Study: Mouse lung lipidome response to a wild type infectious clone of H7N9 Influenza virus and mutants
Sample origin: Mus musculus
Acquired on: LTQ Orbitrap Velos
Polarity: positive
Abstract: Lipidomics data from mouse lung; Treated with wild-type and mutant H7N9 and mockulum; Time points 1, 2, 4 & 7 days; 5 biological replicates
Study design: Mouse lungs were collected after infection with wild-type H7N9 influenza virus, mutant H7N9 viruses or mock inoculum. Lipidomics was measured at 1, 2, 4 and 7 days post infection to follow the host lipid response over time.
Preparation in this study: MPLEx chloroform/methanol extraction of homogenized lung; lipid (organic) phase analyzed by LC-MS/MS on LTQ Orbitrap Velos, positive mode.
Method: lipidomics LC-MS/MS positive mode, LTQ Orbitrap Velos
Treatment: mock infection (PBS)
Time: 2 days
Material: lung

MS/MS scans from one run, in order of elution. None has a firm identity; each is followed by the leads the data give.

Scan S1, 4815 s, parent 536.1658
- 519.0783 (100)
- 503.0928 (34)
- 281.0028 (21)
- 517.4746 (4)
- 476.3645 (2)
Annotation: Reads as siloxane background ion. This scan alone may not settle the call. Estimated probability 0.93.

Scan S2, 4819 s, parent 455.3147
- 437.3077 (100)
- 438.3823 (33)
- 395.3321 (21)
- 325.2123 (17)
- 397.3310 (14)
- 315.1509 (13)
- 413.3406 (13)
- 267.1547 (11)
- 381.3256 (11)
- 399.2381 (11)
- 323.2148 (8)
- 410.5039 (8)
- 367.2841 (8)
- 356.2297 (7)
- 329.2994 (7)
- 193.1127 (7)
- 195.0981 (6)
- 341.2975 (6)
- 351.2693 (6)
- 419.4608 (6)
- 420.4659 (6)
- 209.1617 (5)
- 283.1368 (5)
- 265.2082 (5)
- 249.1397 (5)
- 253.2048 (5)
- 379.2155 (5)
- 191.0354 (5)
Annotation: Tentative composition C27H44NaO4+. This scan alone may not settle the call.

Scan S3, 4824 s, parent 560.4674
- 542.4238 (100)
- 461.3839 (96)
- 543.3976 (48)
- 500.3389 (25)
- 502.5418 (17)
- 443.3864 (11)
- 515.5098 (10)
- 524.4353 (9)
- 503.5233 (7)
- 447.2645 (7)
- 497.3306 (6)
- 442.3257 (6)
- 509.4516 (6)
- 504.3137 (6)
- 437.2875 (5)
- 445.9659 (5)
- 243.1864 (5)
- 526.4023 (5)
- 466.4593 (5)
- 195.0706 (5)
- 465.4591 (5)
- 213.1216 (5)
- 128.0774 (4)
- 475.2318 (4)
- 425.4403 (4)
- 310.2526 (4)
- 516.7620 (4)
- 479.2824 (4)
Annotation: Tentative composition C35H62NO4+. This scan alone may not settle the call.

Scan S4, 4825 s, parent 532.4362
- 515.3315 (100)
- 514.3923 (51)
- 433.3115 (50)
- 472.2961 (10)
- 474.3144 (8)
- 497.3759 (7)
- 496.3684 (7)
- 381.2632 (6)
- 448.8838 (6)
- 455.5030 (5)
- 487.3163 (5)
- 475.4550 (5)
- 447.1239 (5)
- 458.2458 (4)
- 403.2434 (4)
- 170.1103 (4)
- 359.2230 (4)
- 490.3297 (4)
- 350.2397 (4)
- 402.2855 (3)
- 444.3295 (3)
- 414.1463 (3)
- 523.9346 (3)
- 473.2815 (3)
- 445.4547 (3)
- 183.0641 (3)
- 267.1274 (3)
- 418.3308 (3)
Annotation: Tentative composition C33H58NO4+. This scan alone may not settle the call. Much of the strong signal is not assigned to this ion.

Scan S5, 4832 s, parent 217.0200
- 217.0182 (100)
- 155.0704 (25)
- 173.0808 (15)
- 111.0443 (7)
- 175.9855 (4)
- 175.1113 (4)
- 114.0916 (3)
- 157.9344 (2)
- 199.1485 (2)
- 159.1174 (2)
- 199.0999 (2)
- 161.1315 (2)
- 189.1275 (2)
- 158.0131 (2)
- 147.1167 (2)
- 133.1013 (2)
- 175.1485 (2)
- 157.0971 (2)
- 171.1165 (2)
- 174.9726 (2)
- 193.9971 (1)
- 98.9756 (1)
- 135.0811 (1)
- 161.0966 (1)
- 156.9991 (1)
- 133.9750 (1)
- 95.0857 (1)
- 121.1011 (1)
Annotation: No formula scored well. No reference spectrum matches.

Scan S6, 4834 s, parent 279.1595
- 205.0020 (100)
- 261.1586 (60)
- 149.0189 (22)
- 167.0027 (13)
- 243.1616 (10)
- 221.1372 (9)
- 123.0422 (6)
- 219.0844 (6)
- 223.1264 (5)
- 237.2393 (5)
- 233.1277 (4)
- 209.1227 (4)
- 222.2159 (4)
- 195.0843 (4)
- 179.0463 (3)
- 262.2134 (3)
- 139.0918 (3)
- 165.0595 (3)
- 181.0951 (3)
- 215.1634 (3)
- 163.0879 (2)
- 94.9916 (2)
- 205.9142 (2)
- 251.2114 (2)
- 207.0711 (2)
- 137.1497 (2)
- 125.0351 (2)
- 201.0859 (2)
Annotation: The ion is C16H23O4+. This scan alone may not settle the call. Much of the strong signal is not assigned to this ion.

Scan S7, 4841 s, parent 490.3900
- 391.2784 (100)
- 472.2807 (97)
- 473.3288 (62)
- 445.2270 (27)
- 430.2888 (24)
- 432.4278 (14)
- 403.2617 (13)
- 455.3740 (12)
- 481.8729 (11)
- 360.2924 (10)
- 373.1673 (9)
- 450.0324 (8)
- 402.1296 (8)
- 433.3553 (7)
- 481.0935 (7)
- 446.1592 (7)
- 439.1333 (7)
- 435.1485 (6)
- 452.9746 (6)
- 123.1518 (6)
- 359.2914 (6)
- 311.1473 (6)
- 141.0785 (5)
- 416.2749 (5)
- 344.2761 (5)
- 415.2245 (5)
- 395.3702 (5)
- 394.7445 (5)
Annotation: Tentative composition C30H52NO4+. This scan alone may not settle the call. Much of the strong signal is not assigned to this ion.

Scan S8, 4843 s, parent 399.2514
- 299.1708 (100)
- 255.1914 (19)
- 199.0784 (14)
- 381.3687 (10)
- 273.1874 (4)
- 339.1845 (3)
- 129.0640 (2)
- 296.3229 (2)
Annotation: The ion is C18H40O7P+. This scan alone may not settle the call. Much of the strong signal is not assigned to this ion.

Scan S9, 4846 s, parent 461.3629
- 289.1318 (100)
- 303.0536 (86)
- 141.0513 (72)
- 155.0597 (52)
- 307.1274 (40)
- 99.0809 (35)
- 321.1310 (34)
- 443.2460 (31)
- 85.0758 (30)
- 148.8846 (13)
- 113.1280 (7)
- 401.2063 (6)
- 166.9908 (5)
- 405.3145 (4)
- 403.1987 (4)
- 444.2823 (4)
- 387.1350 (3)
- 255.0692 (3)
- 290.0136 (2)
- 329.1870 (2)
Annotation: The ion is C29H49O4+. This scan alone may not settle the call. Much of the strong signal is not assigned to this ion.

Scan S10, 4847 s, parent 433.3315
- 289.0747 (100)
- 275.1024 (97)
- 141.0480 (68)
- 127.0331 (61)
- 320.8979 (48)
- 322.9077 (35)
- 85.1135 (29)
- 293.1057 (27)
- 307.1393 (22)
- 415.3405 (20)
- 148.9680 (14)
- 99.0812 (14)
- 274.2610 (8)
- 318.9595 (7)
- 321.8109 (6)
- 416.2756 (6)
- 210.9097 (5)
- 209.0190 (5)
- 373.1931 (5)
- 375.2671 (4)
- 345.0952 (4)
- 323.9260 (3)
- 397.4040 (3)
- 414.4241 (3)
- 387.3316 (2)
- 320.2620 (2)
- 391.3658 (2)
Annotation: Tentative composition C27H45O4+. Another ion of the same compound would help confirm this. Much of the strong signal is not assigned to this ion.

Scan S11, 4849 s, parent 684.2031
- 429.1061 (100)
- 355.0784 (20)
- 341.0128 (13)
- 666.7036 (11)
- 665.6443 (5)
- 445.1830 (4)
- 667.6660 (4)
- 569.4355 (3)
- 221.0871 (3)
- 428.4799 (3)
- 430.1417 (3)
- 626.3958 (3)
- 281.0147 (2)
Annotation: Reads as siloxane background ion. This scan alone may not settle the call. Estimated probability 0.93.

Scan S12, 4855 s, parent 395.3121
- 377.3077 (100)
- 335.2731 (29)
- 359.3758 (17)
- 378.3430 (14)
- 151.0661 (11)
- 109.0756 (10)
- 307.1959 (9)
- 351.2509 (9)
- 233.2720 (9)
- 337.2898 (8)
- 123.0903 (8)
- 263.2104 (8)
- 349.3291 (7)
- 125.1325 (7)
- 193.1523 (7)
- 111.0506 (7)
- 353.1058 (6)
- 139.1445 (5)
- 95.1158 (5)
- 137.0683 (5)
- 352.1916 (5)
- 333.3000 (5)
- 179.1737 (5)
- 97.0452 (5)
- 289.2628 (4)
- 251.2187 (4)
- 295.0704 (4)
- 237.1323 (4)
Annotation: Fragments with one fitting formula: 125.1325 C9H17+, 109.0756 C6H9N2+. No formula scored well. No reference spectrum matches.

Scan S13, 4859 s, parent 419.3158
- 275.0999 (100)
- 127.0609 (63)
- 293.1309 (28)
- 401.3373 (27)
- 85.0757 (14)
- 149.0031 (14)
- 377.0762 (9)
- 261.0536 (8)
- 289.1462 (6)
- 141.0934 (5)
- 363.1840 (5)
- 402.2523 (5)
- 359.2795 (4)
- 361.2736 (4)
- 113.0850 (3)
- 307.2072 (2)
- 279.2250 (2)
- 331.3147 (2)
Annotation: Tentative composition C26H43O4+. This scan alone may not settle the call. Much of the strong signal is not assigned to this ion.

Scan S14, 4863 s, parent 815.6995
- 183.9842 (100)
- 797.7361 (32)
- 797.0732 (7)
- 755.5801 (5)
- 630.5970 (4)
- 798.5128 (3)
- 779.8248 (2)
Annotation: Tentative composition C47H96N2O6P+. Much of the strong signal is not assigned to this ion.

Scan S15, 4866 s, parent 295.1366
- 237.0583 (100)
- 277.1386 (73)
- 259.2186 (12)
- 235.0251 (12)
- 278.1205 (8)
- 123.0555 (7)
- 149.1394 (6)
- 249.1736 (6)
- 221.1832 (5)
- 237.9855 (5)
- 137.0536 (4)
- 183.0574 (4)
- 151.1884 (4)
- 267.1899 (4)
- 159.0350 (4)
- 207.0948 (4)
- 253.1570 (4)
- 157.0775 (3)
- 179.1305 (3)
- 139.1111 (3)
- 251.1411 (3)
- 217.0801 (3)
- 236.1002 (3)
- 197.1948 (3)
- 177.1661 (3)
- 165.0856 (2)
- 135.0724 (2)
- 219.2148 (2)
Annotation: Fragments with one fitting formula: 149.1394 C5H17N4O+, 123.0555 C6H7N2O+. No formula scored well. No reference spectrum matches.

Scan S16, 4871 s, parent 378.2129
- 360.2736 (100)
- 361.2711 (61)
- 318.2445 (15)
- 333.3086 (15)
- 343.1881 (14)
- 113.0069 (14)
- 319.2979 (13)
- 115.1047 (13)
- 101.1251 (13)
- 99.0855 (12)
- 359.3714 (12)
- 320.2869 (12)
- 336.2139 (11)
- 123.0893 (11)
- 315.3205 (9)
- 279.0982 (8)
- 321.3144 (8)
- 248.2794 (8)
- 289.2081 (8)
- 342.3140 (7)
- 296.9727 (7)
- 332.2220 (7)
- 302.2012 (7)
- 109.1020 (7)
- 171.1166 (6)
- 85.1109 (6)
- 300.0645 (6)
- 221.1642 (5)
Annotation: Fragments with one fitting formula: 171.1166 C13H15+, 109.1020 C8H13+. No formula scored well. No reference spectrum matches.

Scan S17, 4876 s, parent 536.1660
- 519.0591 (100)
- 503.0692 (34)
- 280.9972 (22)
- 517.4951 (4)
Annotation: Reads as siloxane background ion. This scan alone may not settle the call. Estimated probability 0.93.

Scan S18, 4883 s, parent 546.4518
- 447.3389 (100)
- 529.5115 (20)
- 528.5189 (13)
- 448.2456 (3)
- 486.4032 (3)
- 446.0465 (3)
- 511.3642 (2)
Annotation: Tentative composition C34H60NO4+. This scan alone may not settle the call. Much of the strong signal is not assigned to this ion.

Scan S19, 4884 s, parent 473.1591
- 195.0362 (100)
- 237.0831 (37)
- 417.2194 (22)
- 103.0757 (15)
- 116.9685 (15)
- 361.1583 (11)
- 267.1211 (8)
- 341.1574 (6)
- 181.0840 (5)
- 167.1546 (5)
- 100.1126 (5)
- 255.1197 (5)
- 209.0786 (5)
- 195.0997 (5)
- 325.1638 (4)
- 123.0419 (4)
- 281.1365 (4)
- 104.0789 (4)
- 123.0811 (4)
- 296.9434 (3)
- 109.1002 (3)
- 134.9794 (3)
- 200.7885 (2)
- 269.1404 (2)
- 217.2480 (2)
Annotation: Fragments with one fitting formula: 167.1546 C10H19N2+, 103.0757 C5H11O2+, 100.1126 C6H14N+. No formula scored well. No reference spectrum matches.
